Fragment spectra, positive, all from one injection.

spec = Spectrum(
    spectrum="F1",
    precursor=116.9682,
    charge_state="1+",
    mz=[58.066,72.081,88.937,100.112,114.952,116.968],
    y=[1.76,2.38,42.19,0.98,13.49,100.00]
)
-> Likely inorganic or metal-containing ion. Confidence 0.80. Elutes at 589 s.

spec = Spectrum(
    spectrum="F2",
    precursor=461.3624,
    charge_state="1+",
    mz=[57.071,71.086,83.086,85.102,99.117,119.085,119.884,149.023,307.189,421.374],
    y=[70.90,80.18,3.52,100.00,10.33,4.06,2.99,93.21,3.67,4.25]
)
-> Tentatively CC(C)CCCCCCCCOC(=O)c1ccccc1C(=O)OCCCCCCCC(C)C or a related isomer (C29H48O4, [M+H]+). Class: Benzene and substituted derivatives. Confidence 0.51. Elutes at 589 s.
Possible structures for C29H48O4 [M+H]+ (probability): CC(C)CCCCCCCCOC(=O)c1ccccc1C(=O)OCCCCCCCC(C)C 16%; 1-O-decyl 2-O-undecyl benzene-1,2-dicarboxylate, CCCCCCCCCCCOC(=O)c1ccccc1C(=O)OCCCCCCCCCC 8%; CC(C)CCCCCCCCCCOC(=O)c1ccccc1C(=O)OCCCCCC(C)C 5%; 1-O-decyl 2-O-(9-methyldecyl) benzene-1,2-dicarboxylate, CCCCCCCCCCOC(=O)c1ccccc1C(=O)OCCCCCCCCC(C)C 4%; 2-O-(8-methylnonyl) 1-O-undecyl benzene-1,2-dicarboxylate, CCCCCCCCCCCOC(=O)c1ccccc1C(=O)OCCCCCCCC(C)C 3%; not listed 64%

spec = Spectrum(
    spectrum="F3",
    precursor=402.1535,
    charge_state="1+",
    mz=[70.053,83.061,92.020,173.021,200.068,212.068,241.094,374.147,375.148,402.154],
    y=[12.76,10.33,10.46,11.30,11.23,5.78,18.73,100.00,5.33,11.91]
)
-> Low-mass fragments fit 83.061 C4H7N2+. Elutes at 590 s.

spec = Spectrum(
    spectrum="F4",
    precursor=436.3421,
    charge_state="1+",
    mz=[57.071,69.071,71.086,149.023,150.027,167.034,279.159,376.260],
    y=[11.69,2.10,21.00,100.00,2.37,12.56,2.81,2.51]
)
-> Peaks explained: 167.034 C8H7O4+, 149.023 C8H5O3+, 71.086 C5H11+. Ion C26H46NO4+, likely [M+NH4]+ of C26H42O4; structure open. Class: Benzene and substituted derivatives. Confidence 0.92. Elutes at 591 s.
Possible structures for C26H42O4 [M+NH4]+ (probability): Dinonyl phthalate, CCCCCCCCCOC(=O)c1ccccc1C(=O)OCCCCCCCCC 11%; Octyl decyl phthalate, CCCCCCCCCCOC(=O)c1ccccc1C(=O)OCCCCCCCC 5%; 1-O-heptyl 2-O-undecyl benzene-1,2-dicarboxylate, CCCCCCCCCCCOC(=O)c1ccccc1C(=O)OCCCCCCC 4%; bis(2-ethylheptyl) benzene-1,2-dicarboxylate, CCCCCC(CC)COC(=O)c1ccccc1C(=O)OCC(CC)CCCCC 3%; not listed 77%

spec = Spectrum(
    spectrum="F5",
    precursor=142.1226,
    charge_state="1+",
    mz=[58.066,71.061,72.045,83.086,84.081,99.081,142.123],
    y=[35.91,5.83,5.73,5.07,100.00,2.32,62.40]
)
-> Fragments: 84.081 C5H10N+, 83.086 C6H11+, 72.045 C3H6NO+, 58.066 C3H8N+. Ion C8H16NO+, likely [M+H]+ of C8H15NO; structure open. Confidence 0.72. Elutes at 592 s.

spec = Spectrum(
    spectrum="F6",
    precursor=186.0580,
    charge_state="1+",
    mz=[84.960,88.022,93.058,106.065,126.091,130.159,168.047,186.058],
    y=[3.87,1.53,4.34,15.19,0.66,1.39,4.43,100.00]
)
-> Losses from the precursor: H2O to 168.047. Assigned ions: 106.065 C7H8N+, 88.022 C3H6NS+. Best ion formula, uncertain: C8H12NO2S+. Confidence 0.62. Elutes at 593 s.

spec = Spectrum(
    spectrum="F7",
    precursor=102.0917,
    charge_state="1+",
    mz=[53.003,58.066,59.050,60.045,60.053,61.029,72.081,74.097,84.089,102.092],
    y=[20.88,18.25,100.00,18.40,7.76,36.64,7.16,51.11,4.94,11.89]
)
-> Losses from the precursor: CO to 74.097, C3H6 to 60.045. Best ion formula, uncertain: C5H12NO+. Confidence 0.90. Elutes at 593 s.

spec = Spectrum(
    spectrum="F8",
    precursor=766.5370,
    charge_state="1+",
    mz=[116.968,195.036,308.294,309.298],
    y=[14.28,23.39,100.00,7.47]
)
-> Best ion formula, uncertain: C43H77NO8P+. Elutes at 594 s.

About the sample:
Organism: Homo sapiens
Instrument: Q-Exactive MS
Study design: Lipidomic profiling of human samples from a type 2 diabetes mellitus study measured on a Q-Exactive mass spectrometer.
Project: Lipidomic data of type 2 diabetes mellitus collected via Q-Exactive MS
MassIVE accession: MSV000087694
